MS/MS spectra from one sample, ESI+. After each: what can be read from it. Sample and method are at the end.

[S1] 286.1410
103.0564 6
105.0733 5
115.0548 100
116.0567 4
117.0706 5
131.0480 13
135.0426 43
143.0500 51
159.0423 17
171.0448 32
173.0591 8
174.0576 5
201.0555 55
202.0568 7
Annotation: Ion formula probably C17H20NO3+. A better scan would help confirm this. It comes off at 5.9 min.

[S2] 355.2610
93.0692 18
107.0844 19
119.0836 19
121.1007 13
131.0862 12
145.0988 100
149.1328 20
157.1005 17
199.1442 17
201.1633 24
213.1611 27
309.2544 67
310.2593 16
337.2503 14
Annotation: Composition C24H35O2+; not identified further. May be an in-source fragment. It comes off at 6.0 min.

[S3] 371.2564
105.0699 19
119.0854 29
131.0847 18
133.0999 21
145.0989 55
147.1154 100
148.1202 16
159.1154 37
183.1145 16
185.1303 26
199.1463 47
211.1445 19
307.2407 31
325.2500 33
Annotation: Composition C24H35O3+; not identified further. Likely class: Steroids and steroid derivatives. A better scan would help confirm this. Confidence 0.94. It comes off at 6.0 min.
Possible structures for C24H36O4 [M+H-H2O]+ (probability): 3,12-Diketocholanic acid, CC(CCC(=O)O)C1CCC2C3CCC4CC(=O)CCC4(C)C3CC(=O)C12C: 34%; other: 66%
Assigned peaks: 307.2407 = C23H31+ (loss of CH2O2 + H2O); 159.1154 = C12H15+; 147.1154 = C11H15+; 133.0999 = C10H13+; 131.0847 = C10H11+; 119.0854 = C9H11+; 105.0699 = C8H9+

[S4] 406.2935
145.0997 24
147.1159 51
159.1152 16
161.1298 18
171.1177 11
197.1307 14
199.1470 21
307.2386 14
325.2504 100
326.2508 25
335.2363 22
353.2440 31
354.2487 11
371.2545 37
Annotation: Composition C24H40NO4+; not identified further. A better scan would help confirm this. It comes off at 6.0 min.

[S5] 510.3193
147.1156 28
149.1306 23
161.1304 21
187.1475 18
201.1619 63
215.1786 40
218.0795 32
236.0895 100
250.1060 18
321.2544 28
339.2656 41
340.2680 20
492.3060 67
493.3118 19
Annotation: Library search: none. Formula: undetermined. It comes off at 6.1 min.

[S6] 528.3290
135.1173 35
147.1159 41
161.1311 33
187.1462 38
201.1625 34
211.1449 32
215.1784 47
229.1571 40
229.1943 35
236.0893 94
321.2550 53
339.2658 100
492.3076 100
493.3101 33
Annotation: C31H46NO6+; most likely C31H45NO6 as [M+H]+. No structure assigned. It comes off at 6.1 min.

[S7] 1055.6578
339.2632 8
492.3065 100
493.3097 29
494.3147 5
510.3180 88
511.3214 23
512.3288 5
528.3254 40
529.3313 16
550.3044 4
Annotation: Composition C56H99N2O12S2+; not identified further. A better scan would help confirm this. Confidence 0.91. It comes off at 6.1 min.
Assigned peaks: 512.3288 = C38H42N+; 339.2632 = C19H35N2O3+

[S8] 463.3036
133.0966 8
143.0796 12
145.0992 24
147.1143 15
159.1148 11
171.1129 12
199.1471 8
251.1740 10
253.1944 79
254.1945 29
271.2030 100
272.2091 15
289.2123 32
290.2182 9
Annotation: Ion formula probably C27H43O6+. A better scan would help confirm this. It comes off at 6.1 min.

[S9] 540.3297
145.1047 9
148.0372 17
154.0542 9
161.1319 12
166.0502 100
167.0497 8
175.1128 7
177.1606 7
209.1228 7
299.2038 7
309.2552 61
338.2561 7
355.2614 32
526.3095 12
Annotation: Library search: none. Formula: undetermined. By mass alone: 161.1319 C12H17+. It comes off at 6.2 min.

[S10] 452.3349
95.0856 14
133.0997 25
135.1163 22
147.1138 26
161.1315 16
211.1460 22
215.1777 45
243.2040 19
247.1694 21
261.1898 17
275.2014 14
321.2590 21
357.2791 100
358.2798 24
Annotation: Composition C26H46NO5+; not identified further. A better scan would help confirm this. It comes off at 6.3 min.

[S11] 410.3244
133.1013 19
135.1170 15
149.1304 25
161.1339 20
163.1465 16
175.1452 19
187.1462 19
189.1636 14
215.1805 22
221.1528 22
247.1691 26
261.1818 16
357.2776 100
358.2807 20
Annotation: [M+NH4]+ of C24H40O4; probably ChenoDeoxyCholic acid, CC(CCC(=O)O)C1CCC2C3C(O)CC4CC(O)CCC4(C)C3CCC12C or a near isomer. It comes off at 6.3 min.

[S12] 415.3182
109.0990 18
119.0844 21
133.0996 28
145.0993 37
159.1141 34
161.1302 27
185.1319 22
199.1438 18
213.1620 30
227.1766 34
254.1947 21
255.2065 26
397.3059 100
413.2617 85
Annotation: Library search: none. Formula: undetermined. It comes off at 6.4 min.

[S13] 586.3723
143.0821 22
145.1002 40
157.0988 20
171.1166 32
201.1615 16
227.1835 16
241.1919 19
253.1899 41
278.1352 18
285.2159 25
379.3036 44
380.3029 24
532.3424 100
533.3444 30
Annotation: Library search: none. Formula: undetermined. Neutral losses: 3 H2O to 532.3424. By mass alone: 171.1166 C13H15+, 145.1002 C11H13+. It comes off at 6.4 min.

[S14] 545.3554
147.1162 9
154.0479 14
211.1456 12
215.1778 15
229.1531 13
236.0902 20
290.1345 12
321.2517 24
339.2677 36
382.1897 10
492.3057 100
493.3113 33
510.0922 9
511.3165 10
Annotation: Ion formula probably C31H49N2O6+. A better scan would help confirm this. Much of the strong signal is not assigned to this ion. It comes off at 6.5 min.

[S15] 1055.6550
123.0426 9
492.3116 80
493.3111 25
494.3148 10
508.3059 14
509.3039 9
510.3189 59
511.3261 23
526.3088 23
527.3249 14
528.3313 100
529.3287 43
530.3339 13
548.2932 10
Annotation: Ion formula probably C62H91N2O12+. It comes off at 6.5 min.

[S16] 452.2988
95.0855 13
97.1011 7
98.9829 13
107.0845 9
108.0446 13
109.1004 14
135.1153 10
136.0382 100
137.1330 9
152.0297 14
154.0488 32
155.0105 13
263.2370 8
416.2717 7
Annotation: Composition C25H42NO6+; not identified further. A better scan would help confirm this. Confidence 0.97. It comes off at 6.6 min.
Assigned peaks: 263.2370 = C18H31O+; 154.0488 = C7H8NO3+; 137.1330 = C10H17+; 109.1004 = C8H13+; 107.0845 = C8H11+; 97.1011 = C7H13+; 95.0855 = C7H11+

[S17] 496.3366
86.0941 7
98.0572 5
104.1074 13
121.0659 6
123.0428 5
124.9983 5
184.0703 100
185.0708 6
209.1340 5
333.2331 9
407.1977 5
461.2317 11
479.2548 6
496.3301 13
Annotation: Composition C24H51NO7P+; not identified further. It comes off at 6.7 min.

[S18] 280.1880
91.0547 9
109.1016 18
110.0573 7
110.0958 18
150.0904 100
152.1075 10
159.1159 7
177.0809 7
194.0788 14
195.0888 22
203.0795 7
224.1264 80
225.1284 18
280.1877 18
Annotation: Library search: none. Formula: undetermined. Neutral losses: C4H8 to 224.1264. By mass alone: 159.1159 C12H15+, 110.0958 C7H12N+. It comes off at 6.8 min.

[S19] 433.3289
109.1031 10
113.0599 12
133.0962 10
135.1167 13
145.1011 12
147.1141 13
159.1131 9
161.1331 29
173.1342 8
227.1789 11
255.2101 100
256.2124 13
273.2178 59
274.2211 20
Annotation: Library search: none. Formula: undetermined. By mass alone: 145.1011 C11H13+, 135.1167 C10H15+, 133.0962 C5H13N2O2+, 113.0599 C6H9O2+. It comes off at 6.8 min.

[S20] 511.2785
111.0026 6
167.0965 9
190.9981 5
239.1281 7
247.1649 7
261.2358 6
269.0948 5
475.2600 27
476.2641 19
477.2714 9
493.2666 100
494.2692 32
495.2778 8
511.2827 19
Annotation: C29H39N2O6+; most likely C29H38N2O6 as [M+H]+. No structure assigned. A better scan would help confirm this. Confidence 0.86. It comes off at 6.8 min.
Possible structures for C29H38N2O6 [M+H]+ (probability): Maltophilin, CCC1CC2CC3C4CC=CC(=O)NCCC(O)C5NC(=O)C(=C(O)C=CC4CC(=O)C3C2C1C)C5=O: 32%; other: 68%
Assigned peaks: 511.2827 = C29H39N2O6+ precursor; 493.2666 = C29H37N2O5+ (loss of H2O); 476.2641 = C29H36N2O4+•; 269.0948 = C20H13O+; 247.1649 = C11H23N2O4+; 239.1281 = C13H19O4+

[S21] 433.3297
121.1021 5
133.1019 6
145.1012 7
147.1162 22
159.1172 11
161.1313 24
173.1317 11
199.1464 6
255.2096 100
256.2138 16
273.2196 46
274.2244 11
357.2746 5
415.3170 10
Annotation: Tentatively Barbourgenin, CC1C2C(CC3C4CCC5CC(O)CCC5(C)C4CCC32C)OC12CCC(CO)CO2 or a related isomer (C27H44O4, [M+H]+). Confidence 0.50. It comes off at 7.0 min.
Assigned peaks: 273.2196 = C19H29O+; 255.2096 = C19H27+; 173.1317 = C13H17+; 161.1313 = C12H17+; 159.1172 = C12H15+; 147.1162 = C11H15+; 145.1012 = C11H13+

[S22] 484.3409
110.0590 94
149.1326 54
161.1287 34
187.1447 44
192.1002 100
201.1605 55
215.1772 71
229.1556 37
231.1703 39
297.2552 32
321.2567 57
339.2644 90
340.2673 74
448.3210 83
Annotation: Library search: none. Formula: undetermined. Neutral losses: 2 H2O to 448.3210. By mass alone: 149.1326 C11H17+. It comes off at 7.0 min.

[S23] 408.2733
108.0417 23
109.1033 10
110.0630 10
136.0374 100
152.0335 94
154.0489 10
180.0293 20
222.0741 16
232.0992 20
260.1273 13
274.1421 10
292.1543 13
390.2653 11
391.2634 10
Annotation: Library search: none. Formula: undetermined. Neutral losses: H2O to 390.2653. It comes off at 7.0 min.

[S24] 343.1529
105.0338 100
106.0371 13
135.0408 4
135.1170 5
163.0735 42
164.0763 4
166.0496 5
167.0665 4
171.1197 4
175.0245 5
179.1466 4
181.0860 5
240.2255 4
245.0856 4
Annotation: Tentatively Di(propylene glycol) dibenzoate, CC(COCC(C)OC(=O)c1ccccc1)OC(=O)c1ccccc1 or a related isomer (C20H22O5, [M+H]+). A better scan would help confirm this. Confidence 0.67. It comes off at 7.1 min.
Possible structures for C20H22O5 [M+H]+ (probability): Di(propylene glycol) dibenzoate, CC(COCC(C)OC(=O)c1ccccc1)OC(=O)c1ccccc1: 38%; 3-(2-benzoyloxypropoxy)propyl benzoate, CC(COCCCOC(=O)c1ccccc1)OC(=O)c1ccccc1: 9%; 2-(2-benzoyloxypropoxy)propyl benzoate, CC(COC(=O)c1ccccc1)OCC(C)OC(=O)c1ccccc1: 7%; other: 46%
Assigned peaks: 181.0860 = C10H13O3+; 135.1170 = C10H15+; 105.0338 = C7H5O+

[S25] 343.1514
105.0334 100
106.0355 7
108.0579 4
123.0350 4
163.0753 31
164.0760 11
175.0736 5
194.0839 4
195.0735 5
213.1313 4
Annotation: [M+H]+ of C20H22O5; probably Di(propylene glycol) dibenzoate, CC(COCC(C)OC(=O)c1ccccc1)OC(=O)c1ccccc1 or a near isomer. A better scan would help confirm this. Confidence 0.71. It comes off at 7.1 min.
Possible structures for C20H22O5 [M+H]+ (probability): Di(propylene glycol) dibenzoate, CC(COCC(C)OC(=O)c1ccccc1)OC(=O)c1ccccc1: 42%; 3-(2-benzoyloxypropoxy)propyl benzoate, CC(COCCCOC(=O)c1ccccc1)OC(=O)c1ccccc1: 10%; 2-(2-benzoyloxypropoxy)propyl benzoate, CC(COC(=O)c1ccccc1)OCC(C)OC(=O)c1ccccc1: 8%; other: 40%
Assigned peaks: 163.0753 = C10H11O2+; 105.0334 = C7H5O+

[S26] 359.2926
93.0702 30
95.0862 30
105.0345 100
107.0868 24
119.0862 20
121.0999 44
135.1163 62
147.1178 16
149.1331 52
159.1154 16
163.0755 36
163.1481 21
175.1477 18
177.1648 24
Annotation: Composition C24H39O2+; not identified further. Confidence 0.95. It comes off at 7.1 min.
Assigned peaks: 175.1477 = C13H19+; 163.1481 = C12H19+; 163.0755 = C10H11O2+; 159.1154 = C12H15+; 135.1163 = C10H15+; 121.0999 = C9H13+; 95.0862 = C7H11+; 93.0702 = C7H9+

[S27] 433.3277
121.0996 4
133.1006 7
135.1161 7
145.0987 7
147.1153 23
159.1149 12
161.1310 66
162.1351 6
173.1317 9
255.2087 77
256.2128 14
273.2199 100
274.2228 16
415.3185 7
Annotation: Tentatively Gitogenin, CC1CCC2(OC1)OC1CC3C4CCC5CC(O)C(O)CC5(C)C4CCC3(C)C1C2C or a related isomer (C27H44O4, [M+H]+). A better scan would help confirm this. Confidence 0.50. It comes off at 7.2 min.
Possible structures for C27H44O4 [M+H]+ (probability): Gitogenin, CC1CCC2(OC1)OC1CC3C4CCC5CC(O)C(O)CC5(C)C4CCC3(C)C1C2C: 35%; Rockogenin, CC1CCC2(OC1)OC1CC3C4CCC5CC(O)CCC5(C)C4CC(O)C3(C)C1C2C: 6%; Chlorogenin, CC1CCC2(OC1)OC1CC3C4CC(O)C5CC(O)CCC5(C)C4CCC3(C)C1C2C: 5%; 5beta-spirostan-1beta,3alpha-diol, CC1CCC2(OC1)OC1CC3C4CCC5CC(O)CC(O)C5(C)C4CCC3(C)C1C2C: 4%; other: 50%
Assigned peaks: 415.3185 = C27H43O3+ (loss of H2O); 273.2199 = C19H29O+; 173.1317 = C13H17+; 161.1310 = C12H17+; 135.1161 = C10H15+; 133.1006 = C10H13+

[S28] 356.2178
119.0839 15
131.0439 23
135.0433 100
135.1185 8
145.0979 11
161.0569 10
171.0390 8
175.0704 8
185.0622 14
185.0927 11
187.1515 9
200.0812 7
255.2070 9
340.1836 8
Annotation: Ion formula probably C22H30NO3+. A better scan would help confirm this. Confidence 0.74. It comes off at 7.2 min.
Assigned peaks: 135.0433 = C8H7O2+

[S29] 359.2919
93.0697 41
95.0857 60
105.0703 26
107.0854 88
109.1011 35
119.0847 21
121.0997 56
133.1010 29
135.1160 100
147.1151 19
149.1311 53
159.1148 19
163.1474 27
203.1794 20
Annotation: Tentatively Lithocholic acid, CC(CCC(=O)O)C1CCC2C3CCC4CC(O)CCC4(C)C3CCC12C (C24H40O3, [M+H-H2O]+). Likely class: Steroids and steroid derivatives. Confidence 0.59. It comes off at 7.3 min.
Possible structures for C24H40O3 [M+H-H2O]+ (probability): Lithocholic acid, CC(CCC(=O)O)C1CCC2C3CCC4CC(O)CCC4(C)C3CCC12C: 59%; CC(CCC(=O)O)C1CCC2C3CCC4CCCC(O)C4(C)C3CCC12C: 4%; 7alpha-Hydroxy-5beta-cholan-24-oic Acid, CC(CCC(=O)O)C1CCC2C3C(O)CC4CCCCC4(C)C3CCC12C: 3%; other: 34%
Assigned peaks: 203.1794 = C15H23+; 163.1474 = C12H19+; 149.1311 = C11H17+; 135.1160 = C10H15+; 133.1010 = C10H13+; 119.0847 = C9H11+; 109.1011 = C8H13+; 107.0854 = C8H11+; 105.0703 = C8H9+; 95.0857 = C7H11+; 93.0697 = C7H9+

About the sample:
The study covers: Homo sapiens, Bacteria
Instrument: Orbitrap Fusion
Study design: Fecal samples from patients with ulcerative colitis of varying endoscopic severity were profiled by metabolomics and TMT metaproteomics. The design compares severity groups (UC 1 to 5) based on clinical endoscopic scores.
Preparation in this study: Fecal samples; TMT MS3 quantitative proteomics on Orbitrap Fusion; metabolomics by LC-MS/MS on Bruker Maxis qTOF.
Data set: UC Severity Multiomics MSV000082094
